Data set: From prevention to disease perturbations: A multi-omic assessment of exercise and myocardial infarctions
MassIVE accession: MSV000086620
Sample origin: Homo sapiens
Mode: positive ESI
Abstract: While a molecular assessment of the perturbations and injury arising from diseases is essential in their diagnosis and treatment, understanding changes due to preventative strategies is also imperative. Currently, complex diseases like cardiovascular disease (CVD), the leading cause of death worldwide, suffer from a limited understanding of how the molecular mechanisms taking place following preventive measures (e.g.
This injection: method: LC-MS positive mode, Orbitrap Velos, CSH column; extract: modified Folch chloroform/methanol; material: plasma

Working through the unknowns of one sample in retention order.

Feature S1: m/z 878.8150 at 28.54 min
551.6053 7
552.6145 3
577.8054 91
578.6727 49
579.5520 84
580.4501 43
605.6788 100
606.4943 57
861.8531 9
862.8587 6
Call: Tentative composition C55H108NO6+.

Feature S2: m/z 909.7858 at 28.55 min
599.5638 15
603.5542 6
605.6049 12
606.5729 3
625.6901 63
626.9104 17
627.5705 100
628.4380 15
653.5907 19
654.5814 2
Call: The ion is C57H106NaO6+. A better scan would help confirm this.

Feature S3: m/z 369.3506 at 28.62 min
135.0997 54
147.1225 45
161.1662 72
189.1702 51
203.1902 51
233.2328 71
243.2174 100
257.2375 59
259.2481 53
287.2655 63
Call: Tentative composition C27H45+. A better scan would help confirm this. Some main peaks are unassigned, so the spectrum may be mixed.

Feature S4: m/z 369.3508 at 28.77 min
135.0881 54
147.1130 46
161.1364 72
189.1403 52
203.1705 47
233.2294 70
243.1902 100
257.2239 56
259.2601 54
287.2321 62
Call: Tentative composition C27H45+. A better scan would help confirm this. Some main peaks are unassigned, so the spectrum may be mixed.

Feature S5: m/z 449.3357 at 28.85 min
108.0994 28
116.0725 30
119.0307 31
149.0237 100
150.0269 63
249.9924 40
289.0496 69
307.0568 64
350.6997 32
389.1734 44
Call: Tentative composition C26H45N2O4+. A better scan would help confirm this.

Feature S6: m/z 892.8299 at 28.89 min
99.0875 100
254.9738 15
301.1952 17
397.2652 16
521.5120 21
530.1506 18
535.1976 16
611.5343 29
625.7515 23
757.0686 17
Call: Tentative composition C56H110NO6+. A better scan would help confirm this.

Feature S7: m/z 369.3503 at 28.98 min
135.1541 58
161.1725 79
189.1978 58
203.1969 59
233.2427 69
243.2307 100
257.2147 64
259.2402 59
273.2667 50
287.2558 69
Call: Tentative composition C27H45+. A better scan would help confirm this. Some main peaks are unassigned, so the spectrum may be mixed.

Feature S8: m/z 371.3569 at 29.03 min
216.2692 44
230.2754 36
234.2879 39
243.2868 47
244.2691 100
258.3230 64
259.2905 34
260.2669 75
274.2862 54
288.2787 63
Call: Tentative composition C27H45+. The selected precursor is its M+2 isotope peak.
